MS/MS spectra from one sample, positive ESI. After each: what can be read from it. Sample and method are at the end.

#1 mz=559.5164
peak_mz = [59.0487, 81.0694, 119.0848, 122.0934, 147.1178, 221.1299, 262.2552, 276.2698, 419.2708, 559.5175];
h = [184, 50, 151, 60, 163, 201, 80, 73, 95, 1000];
ion = ["C3H7O+", "C6H9+", "C9H11+", "C6H13NNa+", "", "", "", "C19H34N+", "", "C34H68N2NaO2+ (precursor)"]
ID: Best ion formula, uncertain: C34H68N2NaO2+. Another ion of the same compound would help confirm this. (p = 0.68). It comes off at 12.9 min.

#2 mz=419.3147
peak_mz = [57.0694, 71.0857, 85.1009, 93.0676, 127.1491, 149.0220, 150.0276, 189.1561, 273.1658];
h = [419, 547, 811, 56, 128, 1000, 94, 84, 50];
ion = ["C4H9+", "C5H11+", "C6H13+", "", "", "", "", "", ""]
ID: C26H43O4+; most likely C26H42O4 as [M+H]+. No structure assigned. Class: Benzene and substituted derivatives. This scan alone may not settle the call. (p = 0.89). It comes off at 12.8 min.
Candidates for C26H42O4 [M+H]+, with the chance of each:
- Diisononyl phthalate, CC(C)CCCCCCOC(=O)c1ccccc1C(=O)OCCCCCCC(C)C: 30%
- Octyl decyl phthalate, CCCCCCCCCCOC(=O)c1ccccc1C(=O)OCCCCCCCC: 4%
- Bis(3,5,5-trimethylhexyl) phthalate, CC(CCOC(=O)c1ccccc1C(=O)OCCC(C)CC(C)(C)C)CC(C)(C)C: 4%
- Dinonyl phthalate, CCCCCCCCCOC(=O)c1ccccc1C(=O)OCCCCCCCCC: 4%
- something else: 58%

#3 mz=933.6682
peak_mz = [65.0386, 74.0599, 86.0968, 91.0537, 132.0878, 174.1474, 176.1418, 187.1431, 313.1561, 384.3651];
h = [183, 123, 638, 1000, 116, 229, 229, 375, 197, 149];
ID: By mass alone: 91.0537 C7H7+, 86.0968 C5H12N+, 74.0599 C3H8NO+, 65.0386 C5H5+. No formula scored well. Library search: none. It comes off at 12.8 min.

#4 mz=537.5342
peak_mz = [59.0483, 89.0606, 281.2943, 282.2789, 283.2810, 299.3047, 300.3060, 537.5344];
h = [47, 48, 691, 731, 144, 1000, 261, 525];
ion = ["C3H7O+", "", "C18H37N2+", "C18H36NO+", "", "C18H39N2O+", "", "C34H69N2O2+ (precursor)"]
ID: [M+H]+ of C34H68N2O2; a weak lead is N-[2-(hexadecanoylamino)ethyl]hexadecanamide, CCCCCCCCCCCCCCCC(=O)NCCNC(=O)CCCCCCCCCCCCCCC or something close to it. Class: Fatty Acyls. (p = 0.66). It comes off at 12.8 min.
Candidates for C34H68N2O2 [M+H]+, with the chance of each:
- N-[2-(hexadecanoylamino)ethyl]hexadecanamide, CCCCCCCCCCCCCCCC(=O)NCCNC(=O)CCCCCCCCCCCCCCC: 66%
- something else: 34%

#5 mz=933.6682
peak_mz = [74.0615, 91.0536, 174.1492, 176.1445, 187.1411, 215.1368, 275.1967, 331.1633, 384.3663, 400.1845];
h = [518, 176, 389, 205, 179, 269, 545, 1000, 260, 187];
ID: By mass alone: 174.1492 C9H20NO2+, 91.0536 C7H7+. No formula scored well. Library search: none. It comes off at 12.8 min.

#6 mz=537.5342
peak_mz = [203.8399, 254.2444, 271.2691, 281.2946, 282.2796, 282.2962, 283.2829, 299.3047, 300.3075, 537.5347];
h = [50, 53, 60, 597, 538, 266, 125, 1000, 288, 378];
ion = ["", "", "", "C18H37N2+", "C18H36NO+", "", "", "C18H39N2O+", "", "C34H69N2O2+ (precursor)"]
ID: [M+H]+ of C34H68N2O2; a weak lead is N-[2-(hexadecanoylamino)ethyl]hexadecanamide, CCCCCCCCCCCCCCCC(=O)NCCNC(=O)CCCCCCCCCCCCCCC or something close to it. Class: Fatty Acyls. (p = 0.64). It comes off at 12.9 min.
Candidates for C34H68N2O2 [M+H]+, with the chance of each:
- N-[2-(hexadecanoylamino)ethyl]hexadecanamide, CCCCCCCCCCCCCCCC(=O)NCCNC(=O)CCCCCCCCCCCCCCC: 64%
- something else: 36%

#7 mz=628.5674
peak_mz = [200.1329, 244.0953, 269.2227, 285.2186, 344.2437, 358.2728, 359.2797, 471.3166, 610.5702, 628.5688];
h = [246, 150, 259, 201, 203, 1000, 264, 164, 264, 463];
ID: Candidate ion formulas, none certain: C41H74NO3+ (37% of fragment height). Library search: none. It comes off at 12.7 min.

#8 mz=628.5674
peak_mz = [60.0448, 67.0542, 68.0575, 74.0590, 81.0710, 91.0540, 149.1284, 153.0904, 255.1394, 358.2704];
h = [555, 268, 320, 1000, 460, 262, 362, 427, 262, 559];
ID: By mass alone: 149.1284 C6H17N2O2+, 91.0540 C7H7+, 67.0542 C5H7+, 60.0448 C2H6NO+. No formula scored well. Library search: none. It comes off at 12.7 min.

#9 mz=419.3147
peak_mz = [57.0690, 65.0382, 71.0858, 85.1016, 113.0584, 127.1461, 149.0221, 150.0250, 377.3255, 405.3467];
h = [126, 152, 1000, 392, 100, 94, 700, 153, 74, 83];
ion = ["C4H9+", "C5H5+", "C5H11+", "C6H13+", "", "", "", "", "", ""]
ID: [M+H]+ of C26H42O4; a weak lead is Diisononyl phthalate, CC(C)CCCCCCOC(=O)c1ccccc1C(=O)OCCCCCCC(C)C or something close to it. Class: Benzene and substituted derivatives. This scan alone may not settle the call. (p = 0.59). It comes off at 12.9 min.
Candidates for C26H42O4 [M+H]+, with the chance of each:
- Diisononyl phthalate, CC(C)CCCCCCOC(=O)c1ccccc1C(=O)OCCCCCCC(C)C: 23%
- Octyl decyl phthalate, CCCCCCCCCCOC(=O)c1ccccc1C(=O)OCCCCCCCC: 14%
- Dinonyl phthalate, CCCCCCCCCOC(=O)c1ccccc1C(=O)OCCCCCCCCC: 9%
- Bis(3,5,5-trimethylhexyl) phthalate, CC(CCOC(=O)c1ccccc1C(=O)OCCC(C)CC(C)(C)C)CC(C)(C)C: 4%
- CCCC(C)CC(C)COC(=O)c1ccccc1C(=O)OCCCC(C)CC(C)C: 4%
- something else: 46%

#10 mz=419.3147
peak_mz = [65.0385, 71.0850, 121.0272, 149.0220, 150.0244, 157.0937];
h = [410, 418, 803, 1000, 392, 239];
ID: Composition C26H43O4+; not identified further. This scan alone may not settle the call. It comes off at 12.8 min.

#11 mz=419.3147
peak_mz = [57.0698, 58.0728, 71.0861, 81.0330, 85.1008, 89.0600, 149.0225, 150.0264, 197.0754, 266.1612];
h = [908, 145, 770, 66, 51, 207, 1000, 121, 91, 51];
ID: Candidate ion formulas, none certain: C26H43O4+ (71% of fragment height). Under C26H43O4+: assigned ions: 149.0225 C8H5O3+, 85.1008 C6H13+, 81.0330 C5H5O+, 71.0861 C5H11+, 57.0698 C4H9+. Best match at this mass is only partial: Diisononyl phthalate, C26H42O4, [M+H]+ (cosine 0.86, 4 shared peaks). It comes off at 12.8 min.

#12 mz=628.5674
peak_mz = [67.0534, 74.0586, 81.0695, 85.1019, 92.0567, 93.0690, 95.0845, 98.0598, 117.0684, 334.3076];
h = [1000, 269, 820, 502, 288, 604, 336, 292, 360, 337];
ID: Candidate ion formulas, none certain: C41H74NO3+ (59% of fragment height). Under C41H74NO3+: peaks explained: 98.0598 C5H8NO+, 93.0690 C7H9+, 85.1019 C6H13+, 81.0695 C6H9+, 67.0534 C5H7+. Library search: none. It comes off at 12.7 min.

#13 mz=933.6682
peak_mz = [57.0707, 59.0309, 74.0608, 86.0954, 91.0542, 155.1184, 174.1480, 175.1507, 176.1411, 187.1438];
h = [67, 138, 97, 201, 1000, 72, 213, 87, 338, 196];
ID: By mass alone: 155.1184 C8H15N2O+, 91.0542 C7H7+, 74.0608 C3H8NO+, 57.0707 C4H9+. No formula scored well. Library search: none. It comes off at 12.8 min.

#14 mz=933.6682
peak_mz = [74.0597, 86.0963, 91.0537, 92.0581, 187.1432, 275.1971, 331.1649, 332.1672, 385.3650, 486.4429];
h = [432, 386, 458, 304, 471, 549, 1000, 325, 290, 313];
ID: By mass alone: 91.0537 C7H7+, 86.0963 C5H12N+, 74.0597 C3H8NO+. No formula scored well. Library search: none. It comes off at 12.8 min.

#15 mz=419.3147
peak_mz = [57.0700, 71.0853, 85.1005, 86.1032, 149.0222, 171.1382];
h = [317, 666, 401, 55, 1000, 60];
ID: By mass alone: 171.1382 C10H19O2+, 85.1005 C6H13+, 71.0853 C5H11+, 57.0700 C4H9+. No formula scored well. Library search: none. It comes off at 12.8 min.

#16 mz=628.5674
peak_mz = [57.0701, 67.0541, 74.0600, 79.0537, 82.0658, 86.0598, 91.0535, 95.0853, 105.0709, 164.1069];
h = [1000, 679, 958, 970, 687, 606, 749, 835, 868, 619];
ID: Candidate ion formulas, none certain: C41H74NO3+ (75% of fragment height). Under C41H74NO3+: main product ions: 164.1069 C10H14NO+, 95.0853 C7H11+, 91.0535 C7H7+, 86.0598 C4H8NO+, 82.0658 C5H8N+, 79.0537 C6H7+, 74.0600 C3H8NO+, 67.0541 C5H7+, 57.0701 C4H9+. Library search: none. It comes off at 12.7 min.

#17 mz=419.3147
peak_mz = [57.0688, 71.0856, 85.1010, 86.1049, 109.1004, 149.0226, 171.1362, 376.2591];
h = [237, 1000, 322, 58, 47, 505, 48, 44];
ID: Candidate ion formulas, none certain: C26H43O4+ (61% of fragment height). The first would be C26H42O4 as [M+H]+. Under C26H43O4+: assigned ions: 149.0226 C8H5O3+, 109.1004 C8H13+, 85.1010 C6H13+, 71.0856 C5H11+. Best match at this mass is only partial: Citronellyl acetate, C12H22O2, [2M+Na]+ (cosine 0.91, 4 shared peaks). It comes off at 12.7 min.

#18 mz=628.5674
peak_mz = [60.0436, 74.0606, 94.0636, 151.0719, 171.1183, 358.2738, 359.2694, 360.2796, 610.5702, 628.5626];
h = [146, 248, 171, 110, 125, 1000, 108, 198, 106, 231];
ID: By mass alone: 74.0606 C3H8NO+, 60.0436 C2H6NO+. Candidate ion formulas, none certain: C41H74NO3+ (40% of fragment height). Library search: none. It comes off at 12.7 min.

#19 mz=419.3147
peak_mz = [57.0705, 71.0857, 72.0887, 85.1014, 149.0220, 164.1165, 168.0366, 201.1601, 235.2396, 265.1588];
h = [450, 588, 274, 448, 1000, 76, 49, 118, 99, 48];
ion = ["C4H9+", "C5H11+", "", "C6H13+", "", "", "", "", "", ""]
ID: Composition C26H43O4+; not identified further. Class: Benzene and substituted derivatives. This scan alone may not settle the call. (p = 0.98). It comes off at 12.7 min.
Candidates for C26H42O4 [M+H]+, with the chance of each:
- Diisononyl phthalate, CC(C)CCCCCCOC(=O)c1ccccc1C(=O)OCCCCCCC(C)C: 23%
- Bis(3,5,5-trimethylhexyl) phthalate, CC(CCOC(=O)c1ccccc1C(=O)OCCC(C)CC(C)(C)C)CC(C)(C)C: 12%
- CC(C)CCCCCCCCOC(=O)c1ccccc1C(=O)OCCCCC(C)C: 6%
- CC(C)CCCCCCCOC(=O)c1ccccc1C(=O)OCCCCCC(C)C: 5%
- 2-O-(8-methylnonyl) 1-O-octyl benzene-1,2-dicarboxylate, CCCCCCCCOC(=O)c1ccccc1C(=O)OCCCCCCCC(C)C: 3%
- something else: 51%

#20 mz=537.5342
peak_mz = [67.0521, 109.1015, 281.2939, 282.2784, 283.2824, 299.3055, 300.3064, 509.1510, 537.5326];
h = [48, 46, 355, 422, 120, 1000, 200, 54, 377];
ion = ["", "C8H13+", "C18H37N2+", "C18H36NO+", "", "C18H39N2O+", "", "", "C34H69N2O2+ (precursor)"]
ID: [M+H]+ of C34H68N2O2; a weak lead is N-[2-(hexadecanoylamino)ethyl]hexadecanamide, CCCCCCCCCCCCCCCC(=O)NCCNC(=O)CCCCCCCCCCCCCCC or something close to it. Class: Fatty Acyls. (p = 0.64). It comes off at 12.8 min.
Candidates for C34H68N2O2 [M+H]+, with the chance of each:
- N-[2-(hexadecanoylamino)ethyl]hexadecanamide, CCCCCCCCCCCCCCCC(=O)NCCNC(=O)CCCCCCCCCCCCCCC: 64%
- something else: 36%

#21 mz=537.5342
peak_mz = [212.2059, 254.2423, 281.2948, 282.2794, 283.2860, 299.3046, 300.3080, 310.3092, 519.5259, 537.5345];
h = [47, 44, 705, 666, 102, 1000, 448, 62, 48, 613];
ion = ["", "", "C18H37N2+", "C18H36NO+", "", "C18H39N2O+", "", "C20H40NO+", "C34H67N2O+ (H2O lost)", "C34H69N2O2+ (precursor)"]
ID: [M+H]+ of C34H68N2O2; a weak lead is N-[2-(hexadecanoylamino)ethyl]hexadecanamide, CCCCCCCCCCCCCCCC(=O)NCCNC(=O)CCCCCCCCCCCCCCC or something close to it. Class: Fatty Acyls. (p = 0.64). It comes off at 12.9 min.
Candidates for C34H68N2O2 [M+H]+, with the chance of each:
- N-[2-(hexadecanoylamino)ethyl]hexadecanamide, CCCCCCCCCCCCCCCC(=O)NCCNC(=O)CCCCCCCCCCCCCCC: 64%
- something else: 36%

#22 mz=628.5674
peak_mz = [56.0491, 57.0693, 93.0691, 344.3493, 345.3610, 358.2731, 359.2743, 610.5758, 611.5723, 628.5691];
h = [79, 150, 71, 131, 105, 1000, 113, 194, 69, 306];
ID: By mass alone: 93.0691 C7H9+, 57.0693 C4H9+, 56.0491 C3H6N+. Candidate ion formulas, none certain: C41H74NO3+ (36% of fragment height). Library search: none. It comes off at 12.7 min.

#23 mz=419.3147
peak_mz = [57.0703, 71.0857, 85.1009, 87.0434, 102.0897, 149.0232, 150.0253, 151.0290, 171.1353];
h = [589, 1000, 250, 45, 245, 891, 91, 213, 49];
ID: By mass alone: 85.1009 C6H13+, 71.0857 C5H11+, 57.0703 C4H9+. No formula scored well. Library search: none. It comes off at 12.9 min.

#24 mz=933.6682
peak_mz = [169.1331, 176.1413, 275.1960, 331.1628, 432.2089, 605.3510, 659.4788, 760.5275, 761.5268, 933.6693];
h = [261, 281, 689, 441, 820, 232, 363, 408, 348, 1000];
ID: No formula scored well. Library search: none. It comes off at 12.8 min.

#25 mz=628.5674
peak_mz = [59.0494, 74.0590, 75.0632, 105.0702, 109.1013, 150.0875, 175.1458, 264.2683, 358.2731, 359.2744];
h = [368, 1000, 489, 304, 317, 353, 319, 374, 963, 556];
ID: By mass alone: 109.1013 C8H13+, 105.0702 C8H9+, 59.0494 C3H7O+. No formula scored well. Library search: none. It comes off at 12.7 min.

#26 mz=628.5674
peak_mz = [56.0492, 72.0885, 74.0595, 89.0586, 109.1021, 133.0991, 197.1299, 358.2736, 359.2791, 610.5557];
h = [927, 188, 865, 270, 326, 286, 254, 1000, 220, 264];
ion = ["C3H6N+", "", "C3H8NO+", "", "C8H13+", "", "", "C23H36NO2+", "", "C41H72NO2+ (H2O lost)"]
ID: Best ion formula, uncertain: C41H74NO3+. (p = 0.59). It comes off at 12.7 min.

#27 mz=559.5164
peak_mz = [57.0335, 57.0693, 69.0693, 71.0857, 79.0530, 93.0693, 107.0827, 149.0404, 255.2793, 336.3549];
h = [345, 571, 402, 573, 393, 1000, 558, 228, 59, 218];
ion = ["C3H5O+", "C4H9+", "C5H9+", "C5H11+", "", "C7H9+", "", "", "C16H35N2+", ""]
ID: Best ion formula, uncertain: C34H68N2NaO2+. Another ion of the same compound would help confirm this. (p = 0.77). It comes off at 12.9 min.

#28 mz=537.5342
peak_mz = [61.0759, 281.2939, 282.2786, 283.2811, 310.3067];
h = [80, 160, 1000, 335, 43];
ion = ["C2H9N2+", "C18H37N2+", "C18H36NO+", "", ""]
ID: [M+H]+ of C34H68N2O2; a weak lead is N-[2-(hexadecanoylamino)ethyl]hexadecanamide, CCCCCCCCCCCCCCCC(=O)NCCNC(=O)CCCCCCCCCCCCCCC or something close to it. (p = 0.50). It comes off at 12.9 min.
Candidates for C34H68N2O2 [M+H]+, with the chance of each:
- N-[2-(hexadecanoylamino)ethyl]hexadecanamide, CCCCCCCCCCCCCCCC(=O)NCCNC(=O)CCCCCCCCCCCCCCC: 50%
- something else: 50%

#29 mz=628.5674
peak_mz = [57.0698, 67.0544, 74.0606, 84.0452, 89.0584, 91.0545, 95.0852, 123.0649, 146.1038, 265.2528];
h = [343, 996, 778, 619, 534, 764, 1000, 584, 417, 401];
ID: By mass alone: 95.0852 C7H11+, 91.0545 C7H7+, 84.0452 C4H6NO+, 74.0606 C3H8NO+, 67.0544 C5H7+, 57.0698 C4H9+. No formula scored well. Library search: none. It comes off at 12.7 min.

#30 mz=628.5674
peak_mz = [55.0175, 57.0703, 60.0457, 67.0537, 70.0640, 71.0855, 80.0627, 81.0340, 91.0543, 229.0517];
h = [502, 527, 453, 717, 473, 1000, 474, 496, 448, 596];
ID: By mass alone: 91.0543 C7H7+, 81.0340 C5H5O+, 71.0855 C5H11+, 67.0537 C5H7+, 57.0703 C4H9+, 55.0175 C3H3O+. No formula scored well. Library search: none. It comes off at 12.7 min.

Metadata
Organism or sample type: Tunicata
Instrument: 6545 Q-TOF LC/MS
Preparation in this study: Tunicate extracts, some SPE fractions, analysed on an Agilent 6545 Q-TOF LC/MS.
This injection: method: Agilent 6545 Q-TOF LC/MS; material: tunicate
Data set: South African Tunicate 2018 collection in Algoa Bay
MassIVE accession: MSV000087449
